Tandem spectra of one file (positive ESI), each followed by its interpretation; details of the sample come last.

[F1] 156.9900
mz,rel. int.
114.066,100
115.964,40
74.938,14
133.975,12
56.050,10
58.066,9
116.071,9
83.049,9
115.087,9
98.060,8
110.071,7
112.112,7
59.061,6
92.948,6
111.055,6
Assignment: Likely inorganic or metal-containing ion. A better scan would help confirm this. Eluted at 9.0 min.

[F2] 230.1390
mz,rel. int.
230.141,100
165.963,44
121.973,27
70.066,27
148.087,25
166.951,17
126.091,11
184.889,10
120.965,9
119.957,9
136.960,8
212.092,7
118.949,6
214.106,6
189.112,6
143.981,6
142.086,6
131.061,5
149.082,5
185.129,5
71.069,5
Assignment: Fragments with one fitting formula: 142.086 C7H12NO2+, 126.091 C7H12NO+, 70.066 C4H8N+. Often a marker: 70.066 (proline immonium); isomers are possible. No confident formula. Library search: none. Eluted at 9.0 min.

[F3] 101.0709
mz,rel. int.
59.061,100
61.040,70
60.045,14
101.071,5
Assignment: Best ion formula, uncertain: C4H9N2O+. Eluted at 9.0 min.
Peak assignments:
59.061 = C2H7N2+ loss of C2H2O
60.045 = C2H6NO+ loss of C2H3N
101.071 = C4H9N2O+ precursor

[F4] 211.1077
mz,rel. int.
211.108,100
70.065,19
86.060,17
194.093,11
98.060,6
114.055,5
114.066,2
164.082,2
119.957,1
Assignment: [M+H]+ of C10H14N2O3; a weak lead is Cyclic-Pro-hyp, O=C1C2CC(O)CN2C(=O)C2CCCN12 or something close to it. Class: Carboxylic acids and derivatives. Eluted at 9.0 min.
Peak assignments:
70.065 = C4H8N+ loss of C6H7NO3
86.060 = C4H8NO+ loss of C6H7NO2
98.060 = C5H8NO+ loss of C5H7NO2
114.055 = C5H8NO2+ loss of C5H7NO
211.108 = C10H15N2O3+ precursor
Structure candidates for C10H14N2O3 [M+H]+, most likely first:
Cyclic-Pro-hyp, O=C1C2CC(O)CN2C(=O)C2CCCN12, p=0.60
none of these, p=0.40

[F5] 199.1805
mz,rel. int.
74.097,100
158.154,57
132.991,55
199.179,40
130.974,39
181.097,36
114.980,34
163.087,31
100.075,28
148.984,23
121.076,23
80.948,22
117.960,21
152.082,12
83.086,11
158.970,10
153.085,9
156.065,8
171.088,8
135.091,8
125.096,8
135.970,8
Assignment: Best ion formula, uncertain: C11H23N2O+. Much of the strong signal is not assigned to this ion. Eluted at 9.0 min.

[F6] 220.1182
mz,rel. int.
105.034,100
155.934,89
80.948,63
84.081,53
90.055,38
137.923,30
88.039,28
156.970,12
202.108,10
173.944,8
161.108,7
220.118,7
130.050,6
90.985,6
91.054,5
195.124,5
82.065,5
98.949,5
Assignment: Tentatively pantothenic acid, CC(C)(CO)C(O)C(=O)NCCC(=O)O (C9H17NO5, [M+H]+). Class: Carboxylic acids and derivatives. Eluted at 9.1 min.
Peak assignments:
82.065 = C5H8N+ loss of C4H10O5
84.081 = C5H10N+ loss of C4H8O5
88.039 = C3H6NO2+ loss of C6H12O3
90.055 = C3H8NO2+ loss of C6H10O3
91.054 = C7H7+ loss of C2H11NO5
105.034 = C7H5O+ loss of C2H13NO4
130.050 = C5H8NO3+ loss of C4H10O2
202.108 = C9H16NO4+ loss of H2O
220.118 = C9H18NO5+ precursor
Structure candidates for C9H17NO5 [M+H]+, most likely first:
pantothenic acid, CC(C)(CO)C(O)C(=O)NCCC(=O)O, p=0.63
none of these, p=0.37

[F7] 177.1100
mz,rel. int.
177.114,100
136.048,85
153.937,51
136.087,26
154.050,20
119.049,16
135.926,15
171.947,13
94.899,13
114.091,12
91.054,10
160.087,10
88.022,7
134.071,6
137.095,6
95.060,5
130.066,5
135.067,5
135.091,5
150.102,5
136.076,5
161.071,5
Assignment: Fragments with one fitting formula: 95.060 C5H7N2+. No confident formula. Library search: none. Eluted at 9.1 min.

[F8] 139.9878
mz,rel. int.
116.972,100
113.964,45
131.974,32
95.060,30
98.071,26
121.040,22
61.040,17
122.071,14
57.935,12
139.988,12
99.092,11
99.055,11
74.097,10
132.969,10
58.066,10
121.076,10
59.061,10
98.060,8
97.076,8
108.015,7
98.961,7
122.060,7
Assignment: Likely inorganic or metal-containing ion. A better scan would help confirm this. Eluted at 9.1 min.

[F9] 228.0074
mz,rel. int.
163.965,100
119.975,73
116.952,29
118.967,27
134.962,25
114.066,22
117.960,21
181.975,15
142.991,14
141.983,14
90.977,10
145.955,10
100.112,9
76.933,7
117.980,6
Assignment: Likely inorganic or metal-containing ion. Eluted at 9.1 min.

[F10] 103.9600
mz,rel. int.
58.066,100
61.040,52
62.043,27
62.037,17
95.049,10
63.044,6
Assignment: No confident formula. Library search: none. Eluted at 9.1 min.

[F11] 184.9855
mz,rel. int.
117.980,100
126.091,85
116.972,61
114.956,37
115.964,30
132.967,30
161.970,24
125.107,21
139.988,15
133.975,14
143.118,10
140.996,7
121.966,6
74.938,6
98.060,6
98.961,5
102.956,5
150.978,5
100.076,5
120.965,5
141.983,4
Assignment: Likely inorganic or metal-containing ion. Eluted at 9.1 min.

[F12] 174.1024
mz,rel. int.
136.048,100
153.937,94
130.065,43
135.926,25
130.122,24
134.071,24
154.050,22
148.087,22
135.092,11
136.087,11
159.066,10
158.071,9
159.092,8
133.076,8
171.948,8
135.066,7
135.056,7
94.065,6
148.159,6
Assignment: Best ion formula, uncertain: C10H12N3+. This spectrum alone may not be enough to confirm it. Much of the strong signal is not assigned to this ion. Eluted at 9.1 min.

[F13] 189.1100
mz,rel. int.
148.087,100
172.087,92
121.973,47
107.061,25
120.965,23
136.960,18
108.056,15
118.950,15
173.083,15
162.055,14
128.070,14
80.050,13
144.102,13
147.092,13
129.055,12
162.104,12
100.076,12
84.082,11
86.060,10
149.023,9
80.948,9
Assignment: Fragments with one fitting formula: 144.102 C7H14NO2+, 129.055 C6H9O3+, 107.061 C6H7N2+, 84.082 C5H10N+, 80.050 C5H6N+. No confident formula. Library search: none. Eluted at 9.1 min.

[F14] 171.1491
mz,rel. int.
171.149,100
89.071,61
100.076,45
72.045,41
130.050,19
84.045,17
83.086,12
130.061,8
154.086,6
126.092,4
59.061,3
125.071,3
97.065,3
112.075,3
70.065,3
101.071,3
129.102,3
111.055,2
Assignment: [M+H]+ of C9H18N2O; a weak lead is 3-Cyclohexyl-1,1-dimethylurea, CN(C)C(=O)NC1CCCCC1 or something close to it. Eluted at 9.1 min.
Peak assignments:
59.061 = C2H7N2+ loss of C7H12O
70.065 = C4H8N+ loss of C5H11NO
72.045 = C3H6NO+ loss of C6H13N
83.086 = C6H11+ loss of C3H8N2O
84.045 = C4H6NO+ loss of C5H13N
89.071 = C3H9N2O+ loss of C6H10
97.065 = C6H9O+ loss of C3H10N2
100.076 = C5H10NO+ loss of C4H9N
101.071 = C4H9N2O+ loss of C5H10
112.075 = C6H10NO+ loss of C3H9N
126.092 = C7H12NO+ loss of C2H7N
129.102 = C6H13N2O+ loss of C3H6
171.149 = C9H19N2O+ precursor
Structure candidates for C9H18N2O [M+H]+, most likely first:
3-Cyclohexyl-1,1-dimethylurea, CN(C)C(=O)NC1CCCCC1, p=0.44
none of these, p=0.56

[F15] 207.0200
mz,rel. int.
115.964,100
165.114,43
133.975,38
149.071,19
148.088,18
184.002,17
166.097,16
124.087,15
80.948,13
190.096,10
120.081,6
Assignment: No confident formula. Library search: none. Eluted at 9.2 min.

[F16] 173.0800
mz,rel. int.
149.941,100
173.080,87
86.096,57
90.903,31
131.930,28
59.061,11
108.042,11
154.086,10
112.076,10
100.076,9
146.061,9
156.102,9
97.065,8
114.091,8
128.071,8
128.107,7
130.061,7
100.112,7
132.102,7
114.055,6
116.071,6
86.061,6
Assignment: Fragments with one fitting formula: 128.071 C6H10NO2+, 116.071 C5H10NO2+, 114.055 C5H8NO2+, 112.076 C6H10NO+, 100.076 C5H10NO+, 97.065 C6H9O+. No confident formula. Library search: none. Eluted at 9.2 min.

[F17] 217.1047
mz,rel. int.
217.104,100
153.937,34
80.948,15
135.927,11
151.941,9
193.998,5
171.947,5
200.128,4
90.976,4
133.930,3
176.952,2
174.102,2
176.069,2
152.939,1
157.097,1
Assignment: Likely inorganic or metal-containing ion. Eluted at 9.2 min.

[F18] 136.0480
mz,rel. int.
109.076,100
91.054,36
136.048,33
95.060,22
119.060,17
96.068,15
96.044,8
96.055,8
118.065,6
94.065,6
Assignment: Fragments with one fitting formula: 96.055 C4H6N3+. No confident formula. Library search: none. Eluted at 9.2 min.

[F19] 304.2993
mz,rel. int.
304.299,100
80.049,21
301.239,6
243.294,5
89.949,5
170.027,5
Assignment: Composition C21H38N+; not identified further. Eluted at 9.3 min.

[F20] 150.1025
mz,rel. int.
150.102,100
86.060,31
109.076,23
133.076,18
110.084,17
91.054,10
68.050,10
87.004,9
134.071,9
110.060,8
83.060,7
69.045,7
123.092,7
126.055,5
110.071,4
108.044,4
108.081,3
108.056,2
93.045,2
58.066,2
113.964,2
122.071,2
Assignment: Composition C8H12N3+; not identified further. Eluted at 9.3 min.
Peak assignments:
58.066 = C3H8N+ loss of C5H4N2
68.050 = C4H6N+ loss of C4H6N2
69.045 = C3H5N2+ loss of C5H7N
83.060 = C4H7N2+ loss of C4H5N
91.054 = C7H7+ loss of CH5N3
93.045 = C5H5N2+ loss of C3H7N
108.056 = C5H6N3+ loss of C3H6
108.081 = C7H10N+ loss of CH2N2
109.076 = C6H9N2+ loss of C2H3N
110.071 = C5H8N3+ loss of C3H4
122.071 = C6H8N3+ loss of C2H4
123.092 = C7H11N2+ loss of HCN
133.076 = C8H9N2+ loss of NH3
134.071 = C7H8N3+ loss of CH4
150.102 = C8H12N3+ precursor

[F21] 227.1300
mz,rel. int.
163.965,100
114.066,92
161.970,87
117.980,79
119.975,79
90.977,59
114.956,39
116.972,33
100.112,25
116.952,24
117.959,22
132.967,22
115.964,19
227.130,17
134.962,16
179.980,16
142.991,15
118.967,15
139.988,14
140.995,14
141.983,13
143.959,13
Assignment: The ion at 114.066 would be the monomer if this is a proton-bound dimer. Fragments with one fitting formula: 100.112 C6H14N+. No confident formula. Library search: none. Eluted at 9.3 min.

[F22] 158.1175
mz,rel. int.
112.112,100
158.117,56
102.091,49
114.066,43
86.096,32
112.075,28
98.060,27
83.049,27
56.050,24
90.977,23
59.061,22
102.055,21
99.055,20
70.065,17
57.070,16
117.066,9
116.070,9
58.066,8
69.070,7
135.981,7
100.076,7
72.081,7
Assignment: Likely formula C8H15NO2 ([M+H]+, ion C8H16NO2+). Eluted at 9.3 min.
Peak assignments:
56.050 = C3H6N+ loss of C5H10O2
57.070 = C4H9+ loss of C4H7NO2
58.066 = C3H8N+ loss of C5H8O2
69.070 = C5H9+ loss of C3H7NO2
70.065 = C4H8N+ loss of C4H8O2
72.081 = C4H10N+ loss of C4H6O2
83.049 = C5H7O+ loss of C3H9NO
86.096 = C5H12N+ loss of C3H4O2
98.060 = C5H8NO+ loss of C3H8O
100.076 = C5H10NO+ loss of C3H6O
102.055 = C4H8NO2+ loss of C4H8
102.091 = C5H12NO+ loss of C3H4O
112.075 = C6H10NO+ loss of C2H6O
112.112 = C7H14N+ loss of CH2O2
158.117 = C8H16NO2+ precursor

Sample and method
Species: Homo sapiens
Instrument: Q Exactive
Preparation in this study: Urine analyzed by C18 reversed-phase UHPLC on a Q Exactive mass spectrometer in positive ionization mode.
Run details: material: urine; method: C18 RP-UHPLC positive mode, Q Exactive; clinical group: healthy
Data set: SEED Grants - - Urine
